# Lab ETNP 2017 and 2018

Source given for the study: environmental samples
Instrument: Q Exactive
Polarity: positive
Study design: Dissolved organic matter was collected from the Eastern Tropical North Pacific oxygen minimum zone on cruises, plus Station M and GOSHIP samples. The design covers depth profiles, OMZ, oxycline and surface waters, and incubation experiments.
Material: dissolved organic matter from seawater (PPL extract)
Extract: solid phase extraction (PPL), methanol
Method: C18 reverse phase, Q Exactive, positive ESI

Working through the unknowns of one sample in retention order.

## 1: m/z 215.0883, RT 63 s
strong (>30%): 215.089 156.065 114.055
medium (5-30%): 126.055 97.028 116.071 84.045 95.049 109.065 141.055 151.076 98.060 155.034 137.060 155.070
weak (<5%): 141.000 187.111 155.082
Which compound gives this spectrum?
Fragments with one fitting formula: 156.065 C7H10NO3+, 155.082 C7H11N2O2+, 141.055 C7H9O3+, 98.060 C5H8NO+.

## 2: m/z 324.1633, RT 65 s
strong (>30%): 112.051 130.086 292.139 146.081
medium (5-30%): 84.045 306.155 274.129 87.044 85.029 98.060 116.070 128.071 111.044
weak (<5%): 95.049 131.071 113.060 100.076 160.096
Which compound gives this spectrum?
Fragments with one fitting formula: 146.081 C6H12NO3+, 130.086 C6H12NO2+, 116.070 C5H10NO2+, 112.051 C4H6N3O+, 98.060 C5H8NO+, 87.044 C4H7O2+, 85.029 C4H5O2+, 84.045 C4H6NO+.

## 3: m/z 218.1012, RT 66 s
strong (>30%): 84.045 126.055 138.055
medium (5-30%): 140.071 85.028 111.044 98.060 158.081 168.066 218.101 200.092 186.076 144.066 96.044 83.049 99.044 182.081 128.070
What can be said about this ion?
Precursor loses H2O to 200.092. Likely formula C9H15NO5 ([M+H]+, ion C9H16NO5+).

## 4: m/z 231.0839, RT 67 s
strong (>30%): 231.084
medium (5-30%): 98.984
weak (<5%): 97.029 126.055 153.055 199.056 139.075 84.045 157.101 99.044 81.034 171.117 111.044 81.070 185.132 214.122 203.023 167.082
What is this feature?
Fragments with one fitting formula: 171.117 C13H15+, 157.101 C12H13+, 126.055 C6H8NO2+, 84.045 C4H6NO+, 81.070 C6H9+, 81.034 C5H5O+. Commonly read as 84.045 (glutamate or glutamine fragment), though other structures fit.

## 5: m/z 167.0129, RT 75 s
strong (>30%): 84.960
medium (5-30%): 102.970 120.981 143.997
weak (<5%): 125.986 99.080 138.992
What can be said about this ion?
Likely inorganic or metal-containing ion.

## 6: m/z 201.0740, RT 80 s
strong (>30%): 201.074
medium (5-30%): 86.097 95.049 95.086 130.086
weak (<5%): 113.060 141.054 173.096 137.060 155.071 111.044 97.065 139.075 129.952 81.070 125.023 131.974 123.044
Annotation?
Fragments with one fitting formula: 125.023 C6H5O3+, 123.044 C7H7O2+, 111.044 C6H7O2+, 97.065 C6H9O+, 95.086 C7H11+, 95.049 C6H7O+, 81.070 C6H9+.

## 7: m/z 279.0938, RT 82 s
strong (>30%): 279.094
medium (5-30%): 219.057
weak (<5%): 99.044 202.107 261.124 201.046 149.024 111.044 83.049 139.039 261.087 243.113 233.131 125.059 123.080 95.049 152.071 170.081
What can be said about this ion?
Tentative composition C18H16OP+.

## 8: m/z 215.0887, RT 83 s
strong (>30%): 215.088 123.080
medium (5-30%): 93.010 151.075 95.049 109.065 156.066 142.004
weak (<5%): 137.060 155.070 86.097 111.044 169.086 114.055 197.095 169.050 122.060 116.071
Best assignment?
Tentative composition C8H16NaO5+. The call may need more than this one scan.

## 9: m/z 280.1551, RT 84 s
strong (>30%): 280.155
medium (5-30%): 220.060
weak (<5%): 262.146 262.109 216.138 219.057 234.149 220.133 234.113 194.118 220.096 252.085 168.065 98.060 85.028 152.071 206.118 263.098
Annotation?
Precursor loses H2O to 262.146, CH2O2 to 234.149, C2H4O2 to 220.133, CH2O2 + H2O to 216.138. Tentative composition C15H22NO4+.

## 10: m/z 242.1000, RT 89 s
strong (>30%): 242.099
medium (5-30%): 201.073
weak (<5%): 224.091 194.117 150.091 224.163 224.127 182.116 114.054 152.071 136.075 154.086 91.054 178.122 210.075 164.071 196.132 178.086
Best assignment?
Precursor loses CH4O to 210.075. Tentative composition C9H17NNaO5+. This scan alone may not settle the call.

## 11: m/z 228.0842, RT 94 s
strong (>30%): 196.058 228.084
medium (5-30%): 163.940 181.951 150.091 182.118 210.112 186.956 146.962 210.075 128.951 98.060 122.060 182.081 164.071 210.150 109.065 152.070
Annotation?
Precursor loses CH4O to 196.058. Likely formula C8H15NO5 ([M+Na]+, ion C8H15NNaO5+).

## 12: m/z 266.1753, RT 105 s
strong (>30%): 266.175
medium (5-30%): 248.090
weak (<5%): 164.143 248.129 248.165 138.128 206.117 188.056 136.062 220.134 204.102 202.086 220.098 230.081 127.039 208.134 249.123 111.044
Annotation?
Precursor loses H2O to 248.165, C2H6O to 220.134. Tentative composition C15H24NO3+. This scan alone may not settle the call.

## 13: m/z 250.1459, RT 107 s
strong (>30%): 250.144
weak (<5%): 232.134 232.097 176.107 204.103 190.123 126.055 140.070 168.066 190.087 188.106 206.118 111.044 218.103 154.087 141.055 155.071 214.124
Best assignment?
Precursor loses 2 H2O to 214.124. Fragments with one fitting formula: 168.066 C8H10NO3+, 155.071 C8H11O3+, 154.087 C8H12NO2+, 141.055 C7H9O3+.

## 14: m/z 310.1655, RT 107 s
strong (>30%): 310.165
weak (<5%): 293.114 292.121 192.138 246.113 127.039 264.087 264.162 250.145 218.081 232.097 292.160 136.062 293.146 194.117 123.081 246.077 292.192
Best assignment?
Precursor loses C2H4O2 to 250.145. Tentative composition C16H24NO5+. Another ion of the same compound would help confirm this.

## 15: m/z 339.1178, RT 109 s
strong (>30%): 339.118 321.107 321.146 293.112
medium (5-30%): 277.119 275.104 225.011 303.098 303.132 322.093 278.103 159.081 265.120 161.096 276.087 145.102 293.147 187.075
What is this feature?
Precursor loses H2O to 321.107, 2 H2O to 303.098, CH2O2 to 293.112. Assigned ions: 321.107 C15H17N2O6+, 277.119 C14H17N2O4+, 275.104 C14H15N2O4+. Likely formula C15H18N2O7 ([M+H]+, ion C15H19N2O7+).

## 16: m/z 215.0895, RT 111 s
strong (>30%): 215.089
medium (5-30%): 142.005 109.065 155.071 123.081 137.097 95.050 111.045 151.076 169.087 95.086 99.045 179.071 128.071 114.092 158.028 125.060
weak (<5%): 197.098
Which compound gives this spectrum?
Tentative composition C8H16NaO5+. The call may need more than this one scan.

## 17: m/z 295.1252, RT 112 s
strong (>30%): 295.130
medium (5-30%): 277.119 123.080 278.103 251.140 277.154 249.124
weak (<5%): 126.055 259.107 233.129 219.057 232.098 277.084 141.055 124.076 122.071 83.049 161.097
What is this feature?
Fragments with one fitting formula: 141.055 C7H9O3+, 126.055 C6H8NO2+, 124.076 C7H10NO+, 83.049 C5H7O+.

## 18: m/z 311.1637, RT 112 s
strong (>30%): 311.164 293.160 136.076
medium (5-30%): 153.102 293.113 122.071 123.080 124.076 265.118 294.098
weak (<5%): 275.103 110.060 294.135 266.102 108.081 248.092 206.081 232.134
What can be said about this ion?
Tentative composition C20H23O3+. The call may need more than this one scan.

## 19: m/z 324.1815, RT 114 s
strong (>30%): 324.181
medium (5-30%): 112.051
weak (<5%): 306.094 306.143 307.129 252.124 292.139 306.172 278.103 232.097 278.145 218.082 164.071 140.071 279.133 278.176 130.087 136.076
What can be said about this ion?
Fragments with one fitting formula: 140.071 C7H10NO2+, 136.076 C8H10NO+, 130.087 C6H12NO2+, 112.051 C4H6N3O+.

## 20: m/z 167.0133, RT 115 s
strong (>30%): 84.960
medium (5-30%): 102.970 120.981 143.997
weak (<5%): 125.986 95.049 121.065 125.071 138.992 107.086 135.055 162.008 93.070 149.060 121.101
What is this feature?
Likely inorganic or metal-containing ion.

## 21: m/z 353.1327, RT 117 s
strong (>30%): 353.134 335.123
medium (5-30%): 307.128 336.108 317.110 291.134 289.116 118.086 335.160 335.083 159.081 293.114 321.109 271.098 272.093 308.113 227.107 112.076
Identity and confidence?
Precursor loses H2O to 335.123, CH2O2 to 307.128, CH2O2 + H2O to 289.116. Fragments with one fitting formula: 118.086 C5H12NO2+, 112.076 C6H10NO+. Ranked ion formulas (unconfirmed): C16H21N2O7+ 0.64. Top candidate: [M+H]+ of C16H20N2O7.

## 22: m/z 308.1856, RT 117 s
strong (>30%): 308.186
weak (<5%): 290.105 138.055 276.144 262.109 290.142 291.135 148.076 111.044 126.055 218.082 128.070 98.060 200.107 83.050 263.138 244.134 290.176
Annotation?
Fragments: 148.076 C9H10NO+, 138.055 C7H8NO2+, 111.044 C6H7O2+. Tentative composition C17H26NO4+.

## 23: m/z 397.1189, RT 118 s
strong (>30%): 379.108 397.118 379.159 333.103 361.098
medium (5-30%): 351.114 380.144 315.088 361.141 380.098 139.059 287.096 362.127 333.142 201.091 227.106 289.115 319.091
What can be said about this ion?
Precursor loses H2O to 379.108, 2 H2O to 361.098, CH2O2 to 351.114, CH2O2 + H2O to 333.103.

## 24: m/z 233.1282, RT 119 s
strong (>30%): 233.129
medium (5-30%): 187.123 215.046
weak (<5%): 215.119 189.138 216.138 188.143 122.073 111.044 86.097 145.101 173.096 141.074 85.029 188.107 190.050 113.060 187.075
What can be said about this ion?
Precursor loses CO2 to 189.138, CH3NO to 188.107, CH2O2 to 187.123. Likely formula C13H16N2O2 ([M+H]+, ion C13H17N2O2+).

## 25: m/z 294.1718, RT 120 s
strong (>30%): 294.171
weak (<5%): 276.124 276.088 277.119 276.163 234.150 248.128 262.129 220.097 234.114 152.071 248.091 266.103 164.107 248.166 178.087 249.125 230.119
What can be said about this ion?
Precursor loses CH2O2 to 248.166, C2H4O2 to 234.150. Fragments with one fitting formula: 164.107 C10H14NO+, 152.071 C8H10NO2+.
